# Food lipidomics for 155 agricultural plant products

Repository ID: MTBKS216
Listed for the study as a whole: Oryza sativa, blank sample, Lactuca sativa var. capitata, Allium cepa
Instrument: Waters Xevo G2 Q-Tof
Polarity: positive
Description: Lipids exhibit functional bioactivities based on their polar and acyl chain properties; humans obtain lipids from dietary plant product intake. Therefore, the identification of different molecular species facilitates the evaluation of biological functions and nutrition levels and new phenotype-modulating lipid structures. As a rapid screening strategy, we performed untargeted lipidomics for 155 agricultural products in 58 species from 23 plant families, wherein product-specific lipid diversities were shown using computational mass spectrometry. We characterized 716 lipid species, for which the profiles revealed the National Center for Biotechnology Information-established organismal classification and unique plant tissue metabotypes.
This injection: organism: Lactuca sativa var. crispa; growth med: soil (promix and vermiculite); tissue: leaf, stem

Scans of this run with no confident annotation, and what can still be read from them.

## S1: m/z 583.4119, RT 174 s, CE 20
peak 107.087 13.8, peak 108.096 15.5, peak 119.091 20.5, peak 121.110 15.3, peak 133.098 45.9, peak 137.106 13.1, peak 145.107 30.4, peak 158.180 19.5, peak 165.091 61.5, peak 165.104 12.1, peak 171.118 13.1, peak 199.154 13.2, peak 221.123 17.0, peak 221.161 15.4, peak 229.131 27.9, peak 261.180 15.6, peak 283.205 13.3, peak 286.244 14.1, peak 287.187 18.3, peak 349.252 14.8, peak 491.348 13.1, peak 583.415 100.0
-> Best ion formula, uncertain: C40H55O3+. This scan alone may not settle the call. Some main peaks are unassigned, so the spectrum may be mixed.

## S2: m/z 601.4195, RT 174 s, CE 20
peak 107.093 7.2, peak 119.087 12.1 [C9H11+], peak 121.104 9.2, peak 133.109 6.3, peak 145.105 15.8, peak 147.083 10.9, peak 151.077 6.5, peak 157.103 13.0, peak 159.119 11.8, peak 161.098 6.1, peak 165.091 59.7 [C10H13O2+], peak 171.117 7.0 [C13H15+], peak 181.126 6.6, peak 185.135 6.8, peak 189.125 7.1, peak 193.121 8.6 [C12H17O2+], peak 203.143 18.1 [C14H19O+], peak 221.155 100.0 [C14H21O2+], peak 222.159 6.1, peak 223.144 6.0, peak 313.217 6.1 [C21H29O2+], peak 601.419 18.2 [C40H57O4+ (precursor)]
-> Composition C40H57O4+; not identified further. Class: Prenol lipids. This scan alone may not settle the call. Confidence 0.97.

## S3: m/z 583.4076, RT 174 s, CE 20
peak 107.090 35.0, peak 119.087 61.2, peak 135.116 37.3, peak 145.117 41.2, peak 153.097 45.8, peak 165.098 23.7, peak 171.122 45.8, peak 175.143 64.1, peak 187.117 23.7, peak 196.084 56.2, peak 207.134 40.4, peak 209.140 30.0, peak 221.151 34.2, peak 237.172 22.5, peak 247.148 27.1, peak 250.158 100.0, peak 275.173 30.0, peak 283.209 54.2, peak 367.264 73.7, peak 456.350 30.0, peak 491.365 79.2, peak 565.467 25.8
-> Best ion formula, uncertain: C40H55O3+. This scan alone may not settle the call. Some main peaks are unassigned, so the spectrum may be mixed.

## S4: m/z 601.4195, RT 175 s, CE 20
peak 107.088 10.8, peak 110.107 6.2, peak 119.088 9.1, peak 131.082 12.1, peak 133.106 6.9, peak 137.101 7.1, peak 145.098 13.8, peak 145.109 6.4, peak 147.087 7.0, peak 157.104 11.3, peak 159.120 9.8, peak 163.115 6.3, peak 165.094 39.4, peak 181.126 7.8, peak 197.134 9.5 [C15H17+], peak 203.145 20.8 [C14H19O+], peak 221.155 100.0 [C14H21O2+], peak 239.183 8.0, peak 299.207 6.6, peak 491.340 8.4, peak 583.413 7.3 [C40H55O3+ (loss of H2O)], peak 601.424 11.0 [C40H57O4+ (precursor)]
-> Composition C40H57O4+; not identified further. Class: Prenol lipids. This scan alone may not settle the call. Confidence 0.97.

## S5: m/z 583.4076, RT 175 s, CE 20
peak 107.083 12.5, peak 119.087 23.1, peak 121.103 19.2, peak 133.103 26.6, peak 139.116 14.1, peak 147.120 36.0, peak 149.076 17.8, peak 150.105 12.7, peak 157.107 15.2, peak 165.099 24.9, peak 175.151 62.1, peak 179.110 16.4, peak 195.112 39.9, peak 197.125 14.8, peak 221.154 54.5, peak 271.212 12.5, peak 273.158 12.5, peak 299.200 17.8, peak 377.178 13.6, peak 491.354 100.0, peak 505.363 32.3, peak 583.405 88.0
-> Neutral losses: C6H6 to 505.363.

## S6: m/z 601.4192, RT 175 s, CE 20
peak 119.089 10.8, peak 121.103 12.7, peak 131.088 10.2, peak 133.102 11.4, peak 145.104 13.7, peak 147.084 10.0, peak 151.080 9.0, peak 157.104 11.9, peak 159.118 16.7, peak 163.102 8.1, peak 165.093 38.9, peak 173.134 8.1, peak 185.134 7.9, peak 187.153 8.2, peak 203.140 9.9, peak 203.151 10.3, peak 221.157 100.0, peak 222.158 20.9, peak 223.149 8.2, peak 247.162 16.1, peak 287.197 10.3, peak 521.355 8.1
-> Composition C40H57O4+; not identified further. This scan alone may not settle the call. Some main peaks are unassigned, so the spectrum may be mixed.

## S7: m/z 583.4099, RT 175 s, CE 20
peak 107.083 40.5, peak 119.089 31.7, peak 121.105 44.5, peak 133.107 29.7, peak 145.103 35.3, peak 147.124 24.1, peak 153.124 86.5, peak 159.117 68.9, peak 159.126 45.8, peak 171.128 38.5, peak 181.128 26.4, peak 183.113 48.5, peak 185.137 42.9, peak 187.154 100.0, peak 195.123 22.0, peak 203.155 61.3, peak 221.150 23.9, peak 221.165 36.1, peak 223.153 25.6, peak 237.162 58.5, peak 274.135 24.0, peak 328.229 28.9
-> Best ion formula, uncertain: C40H55O3+. This scan alone may not settle the call. Some main peaks are unassigned, so the spectrum may be mixed.

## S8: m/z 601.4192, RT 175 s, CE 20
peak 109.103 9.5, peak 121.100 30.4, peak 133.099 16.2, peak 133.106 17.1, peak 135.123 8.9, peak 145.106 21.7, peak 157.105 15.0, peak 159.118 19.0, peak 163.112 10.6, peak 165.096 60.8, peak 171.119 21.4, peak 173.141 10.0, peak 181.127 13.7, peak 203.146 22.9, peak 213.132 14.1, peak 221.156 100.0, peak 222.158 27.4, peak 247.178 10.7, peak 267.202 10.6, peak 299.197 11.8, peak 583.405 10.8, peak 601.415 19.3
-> Composition C40H57O4+; not identified further. This scan alone may not settle the call. Some main peaks are unassigned, so the spectrum may be mixed.

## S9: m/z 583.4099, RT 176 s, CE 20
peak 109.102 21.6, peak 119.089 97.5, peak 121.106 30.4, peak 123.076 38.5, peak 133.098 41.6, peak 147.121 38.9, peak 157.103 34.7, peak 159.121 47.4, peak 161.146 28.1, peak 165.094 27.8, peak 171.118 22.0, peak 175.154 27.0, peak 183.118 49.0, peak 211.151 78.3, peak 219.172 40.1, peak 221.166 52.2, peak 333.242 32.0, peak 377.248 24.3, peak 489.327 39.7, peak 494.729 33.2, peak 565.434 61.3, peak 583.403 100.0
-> Low-mass fragments fit 109.102 C8H13+.

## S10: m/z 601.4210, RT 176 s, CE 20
peak 105.071 8.9 [C8H9+], peak 107.090 11.4, peak 131.086 15.6 [C10H11+], peak 133.104 20.2, peak 145.101 25.0 [C11H13+], peak 145.108 9.5, peak 147.081 12.9 [C10H11O+], peak 157.102 10.2 [C12H13+], peak 159.117 12.6 [C12H15+], peak 160.091 9.6, peak 165.092 64.8 [C10H13O2+], peak 171.110 13.3, peak 181.129 7.6, peak 183.116 7.4 [C14H15+], peak 197.133 8.1 [C15H17+], peak 203.146 20.2, peak 207.115 11.8 [C16H15+], peak 221.155 100.0 [C14H21O2+], peak 222.156 16.5, peak 286.191 7.3, peak 491.337 8.4, peak 601.412 25.8
-> Best ion formula, uncertain: C40H57O4+. Confidence 0.79.

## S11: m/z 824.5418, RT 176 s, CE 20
peak 121.106 30.3, peak 129.056 24.2 [C6H9O3+], peak 133.112 15.1, peak 135.125 21.4, peak 147.118 15.7 [C11H15+], peak 241.186 13.5, peak 255.180 18.4, peak 257.197 13.3, peak 259.204 20.9 [C18H27O+], peak 261.213 42.2, peak 263.244 16.0, peak 309.173 13.1, peak 335.259 100.0 [C21H35O3+], peak 335.274 31.7, peak 336.250 21.5, peak 336.267 36.0, peak 569.440 22.6 [C33H61O7+], peak 570.425 14.6, peak 611.438 29.1, peak 611.468 41.0, peak 612.442 22.8, peak 612.480 15.9
-> Best ion formula, uncertain: C45H79NO10P+. Another ion of the same compound would help confirm this. Confidence 0.59.

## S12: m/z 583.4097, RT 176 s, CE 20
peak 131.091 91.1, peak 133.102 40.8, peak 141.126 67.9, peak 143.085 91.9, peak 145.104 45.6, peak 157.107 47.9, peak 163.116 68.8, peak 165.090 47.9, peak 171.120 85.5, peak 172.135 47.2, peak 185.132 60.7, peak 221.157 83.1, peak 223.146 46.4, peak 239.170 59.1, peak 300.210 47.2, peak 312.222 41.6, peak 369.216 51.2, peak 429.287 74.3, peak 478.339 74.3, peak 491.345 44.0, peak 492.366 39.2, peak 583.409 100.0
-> Best ion formula, uncertain: C40H55O3+. This scan alone may not settle the call. Some main peaks are unassigned, so the spectrum may be mixed.

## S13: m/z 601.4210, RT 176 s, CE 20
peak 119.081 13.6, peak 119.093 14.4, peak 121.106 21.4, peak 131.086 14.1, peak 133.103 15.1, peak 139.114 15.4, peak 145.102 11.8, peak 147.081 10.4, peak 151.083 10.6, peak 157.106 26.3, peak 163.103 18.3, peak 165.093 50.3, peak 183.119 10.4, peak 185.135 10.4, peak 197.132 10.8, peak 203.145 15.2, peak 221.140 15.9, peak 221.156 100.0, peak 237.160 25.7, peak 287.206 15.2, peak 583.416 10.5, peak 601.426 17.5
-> Composition C40H57O4+; not identified further. This scan alone may not settle the call. Some main peaks are unassigned, so the spectrum may be mixed.

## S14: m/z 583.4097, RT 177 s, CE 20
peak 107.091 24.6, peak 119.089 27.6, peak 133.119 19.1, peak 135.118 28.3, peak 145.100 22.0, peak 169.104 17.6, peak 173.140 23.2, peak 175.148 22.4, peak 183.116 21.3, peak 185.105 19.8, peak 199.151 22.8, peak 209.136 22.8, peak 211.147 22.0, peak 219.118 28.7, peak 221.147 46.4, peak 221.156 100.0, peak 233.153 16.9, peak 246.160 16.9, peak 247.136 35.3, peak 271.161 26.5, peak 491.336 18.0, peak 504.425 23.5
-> Best ion formula, uncertain: C40H55O3+. This scan alone may not settle the call. Some main peaks are unassigned, so the spectrum may be mixed.

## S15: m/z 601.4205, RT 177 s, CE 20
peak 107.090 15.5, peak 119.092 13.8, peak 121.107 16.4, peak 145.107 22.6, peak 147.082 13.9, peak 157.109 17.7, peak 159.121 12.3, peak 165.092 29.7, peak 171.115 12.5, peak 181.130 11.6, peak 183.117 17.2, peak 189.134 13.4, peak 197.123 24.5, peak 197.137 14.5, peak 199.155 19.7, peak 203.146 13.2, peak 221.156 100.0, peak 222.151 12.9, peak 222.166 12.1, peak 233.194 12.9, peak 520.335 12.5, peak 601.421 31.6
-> Composition C40H57O4+; not identified further. This scan alone may not settle the call. Some main peaks are unassigned, so the spectrum may be mixed.

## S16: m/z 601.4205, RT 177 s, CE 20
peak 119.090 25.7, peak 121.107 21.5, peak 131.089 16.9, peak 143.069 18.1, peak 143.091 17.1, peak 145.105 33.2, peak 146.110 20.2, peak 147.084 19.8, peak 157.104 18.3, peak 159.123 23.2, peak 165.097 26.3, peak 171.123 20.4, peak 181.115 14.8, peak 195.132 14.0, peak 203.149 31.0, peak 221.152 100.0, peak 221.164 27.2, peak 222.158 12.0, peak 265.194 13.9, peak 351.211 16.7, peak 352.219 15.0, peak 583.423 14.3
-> Composition C40H57O4+; not identified further. This scan alone may not settle the call. Some main peaks are unassigned, so the spectrum may be mixed.

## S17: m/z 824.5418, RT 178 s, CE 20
peak 121.106 28.8, peak 123.126 13.8, peak 135.122 14.9, peak 184.071 28.0, peak 259.200 34.4, peak 269.180 21.8, peak 275.197 17.0, peak 333.244 15.5 [C21H33O3+], peak 335.247 100.0, peak 335.263 45.8, peak 336.254 21.1 [C20H34NO3+], peak 349.229 18.8, peak 349.255 13.9 [C25H33O+], peak 460.277 22.5, peak 519.432 86.0, peak 529.389 18.9, peak 593.465 33.9, peak 609.437 14.6, peak 611.455 52.9, peak 612.461 14.9, peak 683.544 13.1, peak 824.537 16.8 [C45H79NO10P+ (precursor)]
-> Best ion formula, uncertain: C45H79NO10P+. Another ion of the same compound would help confirm this. Confidence 0.65.

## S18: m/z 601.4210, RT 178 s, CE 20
peak 105.072 18.2, peak 119.087 25.6 [C9H11+], peak 121.102 21.8, peak 131.092 16.9, peak 133.102 17.1 [C10H13+], peak 145.104 40.7, peak 147.084 18.8, peak 149.091 15.9, peak 157.105 20.0, peak 159.116 15.3 [C12H15+], peak 159.125 15.6, peak 163.113 15.7 [C11H15O+], peak 165.092 95.2 [C10H13O2+], peak 171.119 20.4, peak 197.133 16.5 [C15H17+], peak 199.156 19.3, peak 203.147 35.4, peak 221.154 100.0 [C14H21O2+], peak 221.166 41.5, peak 223.144 23.6, peak 235.152 24.6, peak 583.412 17.0 [C40H55O3+ (loss of H2O)]
-> Composition C40H57O4+; not identified further. Class: Prenol lipids. This scan alone may not settle the call. Confidence 0.97.

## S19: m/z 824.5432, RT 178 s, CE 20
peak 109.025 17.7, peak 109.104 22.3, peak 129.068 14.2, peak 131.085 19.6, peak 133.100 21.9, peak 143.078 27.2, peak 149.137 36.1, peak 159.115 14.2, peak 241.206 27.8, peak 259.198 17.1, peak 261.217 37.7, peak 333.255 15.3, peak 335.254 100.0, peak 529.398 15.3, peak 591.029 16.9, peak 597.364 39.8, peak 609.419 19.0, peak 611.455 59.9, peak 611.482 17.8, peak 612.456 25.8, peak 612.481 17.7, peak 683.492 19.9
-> Best ion formula, uncertain: C45H79NO10P+. Another ion of the same compound would help confirm this.

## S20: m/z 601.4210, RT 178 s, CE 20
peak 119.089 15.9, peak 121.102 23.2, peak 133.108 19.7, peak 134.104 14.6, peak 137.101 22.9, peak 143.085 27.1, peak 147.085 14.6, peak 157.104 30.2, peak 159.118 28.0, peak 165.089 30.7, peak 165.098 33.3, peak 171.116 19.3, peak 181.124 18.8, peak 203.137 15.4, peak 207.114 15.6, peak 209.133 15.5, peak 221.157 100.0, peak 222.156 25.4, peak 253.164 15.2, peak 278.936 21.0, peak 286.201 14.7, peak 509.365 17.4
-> Composition C40H57O4+; not identified further. This scan alone may not settle the call. Some main peaks are unassigned, so the spectrum may be mixed.

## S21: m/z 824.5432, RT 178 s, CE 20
peak 121.107 18.5, peak 135.117 46.8 [C10H15+], peak 149.140 38.2, peak 159.117 24.6 [C12H15+], peak 173.049 17.0, peak 184.076 22.4 [C12H10NO+], peak 214.168 29.1, peak 245.179 17.9, peak 257.189 32.4 [C18H25O+], peak 259.206 37.3 [C18H27O+], peak 261.222 19.4 [C18H29O+], peak 261.240 21.8 [C15H33O3+], peak 275.198 25.8 [C18H27O2+], peak 335.259 100.0 [C21H35O3+], peak 336.261 24.2, peak 349.239 17.0 [C21H33O4+], peak 355.277 29.4, peak 405.301 28.5 [C25H41O4+], peak 415.317 20.0 [C27H43O3+], peak 611.449 73.6, peak 612.480 27.3, peak 807.547 28.5
-> Best ion formula, uncertain: C45H79NO10P+. Another ion of the same compound would help confirm this. Confidence 0.57.

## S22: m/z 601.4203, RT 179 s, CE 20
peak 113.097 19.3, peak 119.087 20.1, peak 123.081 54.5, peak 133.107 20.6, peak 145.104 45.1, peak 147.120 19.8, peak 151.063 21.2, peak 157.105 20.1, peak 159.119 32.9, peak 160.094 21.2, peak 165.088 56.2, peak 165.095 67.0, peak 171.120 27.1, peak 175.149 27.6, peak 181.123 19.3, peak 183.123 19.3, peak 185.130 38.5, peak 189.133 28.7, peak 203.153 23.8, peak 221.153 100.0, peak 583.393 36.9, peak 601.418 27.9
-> Composition C40H57O4+; not identified further. This scan alone may not settle the call. Some main peaks are unassigned, so the spectrum may be mixed.
